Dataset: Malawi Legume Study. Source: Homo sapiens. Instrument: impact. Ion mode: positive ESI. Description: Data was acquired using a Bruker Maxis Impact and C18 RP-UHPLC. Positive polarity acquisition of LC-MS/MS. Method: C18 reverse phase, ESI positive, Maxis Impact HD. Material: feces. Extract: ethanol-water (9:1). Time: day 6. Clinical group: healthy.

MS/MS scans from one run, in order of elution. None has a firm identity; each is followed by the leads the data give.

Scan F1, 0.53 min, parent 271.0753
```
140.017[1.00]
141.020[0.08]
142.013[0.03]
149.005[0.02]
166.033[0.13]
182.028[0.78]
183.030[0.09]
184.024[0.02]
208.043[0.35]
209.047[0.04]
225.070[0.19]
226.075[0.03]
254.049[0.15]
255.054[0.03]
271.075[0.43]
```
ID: [M+H]+ of C11H14N2O4S, probably 3-(Cystein-S-yl)paracetamol, CC(=O)Nc1ccc(O)c(SCC(N)C(=O)O)c1. Class: Carboxylic acids and derivatives. (p = 0.76).
Ranked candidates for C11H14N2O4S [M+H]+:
  3-(Cystein-S-yl)paracetamol, CC(=O)Nc1ccc(O)c(SCC(N)C(=O)O)c1 0.76
  other 0.24

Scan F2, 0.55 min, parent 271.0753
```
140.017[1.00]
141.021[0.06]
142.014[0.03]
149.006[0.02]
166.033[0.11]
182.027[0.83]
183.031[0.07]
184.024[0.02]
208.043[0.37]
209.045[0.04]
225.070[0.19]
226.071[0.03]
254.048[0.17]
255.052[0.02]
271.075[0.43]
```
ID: [M+H]+ of C11H14N2O4S, probably 3-(Cystein-S-yl)paracetamol, CC(=O)Nc1ccc(O)c(SCC(N)C(=O)O)c1. (p = 0.76).
Ranked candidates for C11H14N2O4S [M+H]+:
  3-(Cystein-S-yl)paracetamol, CC(=O)Nc1ccc(O)c(SCC(N)C(=O)O)c1 0.76
  other 0.24

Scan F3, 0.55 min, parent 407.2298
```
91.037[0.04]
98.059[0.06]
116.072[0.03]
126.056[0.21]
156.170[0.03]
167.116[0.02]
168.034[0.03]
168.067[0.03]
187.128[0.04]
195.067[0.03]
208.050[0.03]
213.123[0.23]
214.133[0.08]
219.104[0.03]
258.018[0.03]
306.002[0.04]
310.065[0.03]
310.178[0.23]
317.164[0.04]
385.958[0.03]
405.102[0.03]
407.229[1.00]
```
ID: Tentative composition C20H31N4O5+. (p = 0.66).
Ranked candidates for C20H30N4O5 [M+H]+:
  O=C(OC(=O)C1CCCN1C(=O)C1CCCN1)C1CCCN1C(=O)C1CCCN1 0.14
  O=C(O)C1CCCN1C(=O)C1CCCN1C(=O)C1CCCN1C(=O)C1CCCN1 (in silico) 0.12
  other 0.74

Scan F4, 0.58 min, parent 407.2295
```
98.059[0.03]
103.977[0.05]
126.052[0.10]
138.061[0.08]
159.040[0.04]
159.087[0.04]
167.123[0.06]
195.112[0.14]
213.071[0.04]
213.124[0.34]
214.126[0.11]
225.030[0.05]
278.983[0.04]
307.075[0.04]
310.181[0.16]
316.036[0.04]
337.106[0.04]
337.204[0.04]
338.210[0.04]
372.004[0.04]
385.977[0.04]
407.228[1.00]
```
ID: C20H31N4O5+; most likely C20H30N4O5 as [M+H]+. No structure assigned. (p = 0.76).
Ranked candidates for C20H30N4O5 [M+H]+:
  O=C(OC(=O)C1CCCN1C(=O)C1CCCN1)C1CCCN1C(=O)C1CCCN1 0.12
  O=C(O)C1CCCN1C(=O)C1CCCN1C(=O)C1CCCN1C(=O)C1CCCN1 (in silico) 0.12
  other 0.76

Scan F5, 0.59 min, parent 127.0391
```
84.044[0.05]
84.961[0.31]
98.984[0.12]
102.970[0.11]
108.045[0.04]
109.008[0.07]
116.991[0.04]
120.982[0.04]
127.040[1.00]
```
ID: Reads as inorganic or metal-containing ion. (p = 0.80)

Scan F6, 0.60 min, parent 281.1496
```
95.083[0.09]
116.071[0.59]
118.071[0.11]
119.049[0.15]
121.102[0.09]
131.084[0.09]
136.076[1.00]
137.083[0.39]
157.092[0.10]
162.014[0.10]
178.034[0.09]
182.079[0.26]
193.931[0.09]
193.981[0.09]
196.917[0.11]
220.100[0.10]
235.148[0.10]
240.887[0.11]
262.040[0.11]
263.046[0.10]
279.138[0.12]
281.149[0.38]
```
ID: C14H21N2O4+; most likely C14H20N2O4 as [M+H]+. No structure assigned. Class: Carboxylic acids and derivatives. (p = 0.80)

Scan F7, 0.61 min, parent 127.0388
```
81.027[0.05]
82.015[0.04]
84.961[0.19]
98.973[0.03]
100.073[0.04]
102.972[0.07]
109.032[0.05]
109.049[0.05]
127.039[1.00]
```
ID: Tentative composition C6H7O3+. A better scan would help confirm this.

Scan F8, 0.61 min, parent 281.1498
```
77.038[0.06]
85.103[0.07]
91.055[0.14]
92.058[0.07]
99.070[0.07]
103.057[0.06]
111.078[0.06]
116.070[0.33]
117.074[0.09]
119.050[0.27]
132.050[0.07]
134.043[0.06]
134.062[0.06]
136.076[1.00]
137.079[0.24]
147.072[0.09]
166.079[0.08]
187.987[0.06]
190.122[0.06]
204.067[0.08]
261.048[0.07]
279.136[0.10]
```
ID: C14H21N2O4+; most likely C14H20N2O4 as [M+H]+. No structure assigned. Class: Carboxylic acids and derivatives. (p = 0.81)

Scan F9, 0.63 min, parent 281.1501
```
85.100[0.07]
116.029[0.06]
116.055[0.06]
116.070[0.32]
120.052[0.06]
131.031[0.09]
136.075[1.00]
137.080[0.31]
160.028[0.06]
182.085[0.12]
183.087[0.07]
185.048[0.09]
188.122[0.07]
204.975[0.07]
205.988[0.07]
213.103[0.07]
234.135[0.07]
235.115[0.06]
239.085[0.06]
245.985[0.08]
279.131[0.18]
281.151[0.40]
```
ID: Tentative composition C14H21N2O4+. (p = 0.52)

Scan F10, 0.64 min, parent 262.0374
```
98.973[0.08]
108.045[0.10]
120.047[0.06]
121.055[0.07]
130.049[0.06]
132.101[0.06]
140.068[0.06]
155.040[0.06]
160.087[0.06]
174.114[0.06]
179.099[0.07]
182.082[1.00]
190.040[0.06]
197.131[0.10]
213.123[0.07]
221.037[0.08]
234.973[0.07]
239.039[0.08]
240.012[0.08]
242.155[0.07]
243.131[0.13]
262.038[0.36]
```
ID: C9H12NO6S+; most likely C9H11NO6S as [M+H]+. No structure assigned. A better scan would help confirm this. (p = 0.71).
Ranked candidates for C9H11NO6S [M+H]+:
  2-methoxyacetaminophen sulfate, COc1cc(OS(=O)(=O)O)ccc1NC(C)=O 0.15
  (4-acetamido-2-methoxyphenyl) hydrogen sulfate, COc1cc(NC(C)=O)ccc1OS(=O)(=O)O 0.03
  other 0.82

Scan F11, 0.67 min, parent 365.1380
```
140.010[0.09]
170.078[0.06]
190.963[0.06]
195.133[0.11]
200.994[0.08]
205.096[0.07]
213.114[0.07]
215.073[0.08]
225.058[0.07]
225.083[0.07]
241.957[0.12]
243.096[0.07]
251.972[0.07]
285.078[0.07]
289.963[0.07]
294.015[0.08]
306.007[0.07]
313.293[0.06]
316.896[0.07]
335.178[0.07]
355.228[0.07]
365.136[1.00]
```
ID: Tentative composition C20H22NaO5+. This ion alone may not settle the call.

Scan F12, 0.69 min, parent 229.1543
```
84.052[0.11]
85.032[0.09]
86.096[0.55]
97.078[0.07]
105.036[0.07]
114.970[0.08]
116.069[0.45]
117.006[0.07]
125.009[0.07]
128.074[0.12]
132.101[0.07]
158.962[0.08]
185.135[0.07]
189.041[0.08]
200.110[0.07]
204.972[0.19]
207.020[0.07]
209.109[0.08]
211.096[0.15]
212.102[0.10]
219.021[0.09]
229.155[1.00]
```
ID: The ion is C11H21N2O3+. A better scan would help confirm this.

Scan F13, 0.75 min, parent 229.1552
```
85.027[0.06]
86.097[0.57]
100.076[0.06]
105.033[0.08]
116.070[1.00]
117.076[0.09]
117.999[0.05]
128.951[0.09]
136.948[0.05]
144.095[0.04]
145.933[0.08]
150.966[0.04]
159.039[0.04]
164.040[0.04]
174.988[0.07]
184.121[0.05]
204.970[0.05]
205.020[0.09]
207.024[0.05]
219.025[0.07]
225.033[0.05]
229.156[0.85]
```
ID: C11H21N2O3+; most likely C11H20N2O3 as [M+H]+. No structure assigned. (p = 0.89).
Ranked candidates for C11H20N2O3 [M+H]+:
  H-Ile-Pro-OH, CCC(C)C(N)C(=O)N1CCCC1C(=O)O 0.15
  Leucylproline, CC(C)CC(N)C(=O)N1CCCC1C(=O)O 0.09
  other 0.76

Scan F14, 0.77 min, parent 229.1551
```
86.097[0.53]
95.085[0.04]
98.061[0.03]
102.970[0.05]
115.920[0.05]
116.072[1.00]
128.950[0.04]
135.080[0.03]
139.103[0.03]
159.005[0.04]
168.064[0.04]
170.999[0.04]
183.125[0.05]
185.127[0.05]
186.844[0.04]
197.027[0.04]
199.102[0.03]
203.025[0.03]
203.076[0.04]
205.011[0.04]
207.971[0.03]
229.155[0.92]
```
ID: C11H21N2O3+; most likely C11H20N2O3 as [M+H]+. No structure assigned. Class: Carboxylic acids and derivatives. A better scan would help confirm this. (p = 0.93).
Ranked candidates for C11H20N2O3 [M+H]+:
  H-Ile-Pro-OH, CCC(C)C(N)C(=O)N1CCCC1C(=O)O 0.17
  Leucylproline, CC(C)CC(N)C(=O)N1CCCC1C(=O)O 0.13
  other 0.70

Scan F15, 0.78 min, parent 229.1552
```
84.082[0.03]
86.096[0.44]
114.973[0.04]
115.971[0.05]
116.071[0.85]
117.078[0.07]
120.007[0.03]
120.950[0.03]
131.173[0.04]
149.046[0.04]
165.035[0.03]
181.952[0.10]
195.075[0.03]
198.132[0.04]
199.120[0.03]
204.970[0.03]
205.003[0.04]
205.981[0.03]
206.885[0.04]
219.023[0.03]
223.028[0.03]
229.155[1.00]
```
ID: C11H21N2O3+; most likely C11H20N2O3 as [M+H]+. No structure assigned. A better scan would help confirm this. (p = 0.93).
Ranked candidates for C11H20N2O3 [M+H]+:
  H-Ile-Pro-OH, CCC(C)C(N)C(=O)N1CCCC1C(=O)O 0.09
  Leucylproline, CC(C)CC(N)C(=O)N1CCCC1C(=O)O 0.07
  other 0.84
